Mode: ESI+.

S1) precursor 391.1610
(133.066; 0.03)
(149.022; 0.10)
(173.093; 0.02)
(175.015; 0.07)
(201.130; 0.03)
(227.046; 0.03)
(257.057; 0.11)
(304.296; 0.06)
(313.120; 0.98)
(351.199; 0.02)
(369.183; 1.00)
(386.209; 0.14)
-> Best ion formula, uncertain: C21H24N2NaO4+. This ion alone may not settle the call. Retention 52 s.

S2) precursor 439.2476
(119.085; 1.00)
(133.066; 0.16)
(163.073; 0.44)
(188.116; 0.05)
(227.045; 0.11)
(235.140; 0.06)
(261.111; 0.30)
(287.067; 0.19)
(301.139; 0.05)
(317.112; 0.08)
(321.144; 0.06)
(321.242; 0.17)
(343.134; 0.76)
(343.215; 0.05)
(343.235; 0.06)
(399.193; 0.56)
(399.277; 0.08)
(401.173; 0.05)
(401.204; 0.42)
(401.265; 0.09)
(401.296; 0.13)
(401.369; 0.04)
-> Best ion formula, uncertain: C27H35O5+. Retention 54 s.

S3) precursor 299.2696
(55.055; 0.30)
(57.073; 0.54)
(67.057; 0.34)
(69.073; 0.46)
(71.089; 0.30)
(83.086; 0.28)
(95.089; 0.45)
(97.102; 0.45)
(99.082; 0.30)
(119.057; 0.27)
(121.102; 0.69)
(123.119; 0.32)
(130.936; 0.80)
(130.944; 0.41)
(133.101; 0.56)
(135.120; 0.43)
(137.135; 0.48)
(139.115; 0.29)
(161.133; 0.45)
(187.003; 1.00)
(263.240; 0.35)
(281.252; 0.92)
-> By mass alone: 97.102 C7H13+, 83.086 C6H11+, 55.055 C4H7+. No confident formula. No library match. Retention 56 s.

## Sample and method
Organism or sample type: Mus musculus
Material: retinal tissue
Time: 1 year old
Genotype: Abca1/Abcg1 double knockout, rod specific
Data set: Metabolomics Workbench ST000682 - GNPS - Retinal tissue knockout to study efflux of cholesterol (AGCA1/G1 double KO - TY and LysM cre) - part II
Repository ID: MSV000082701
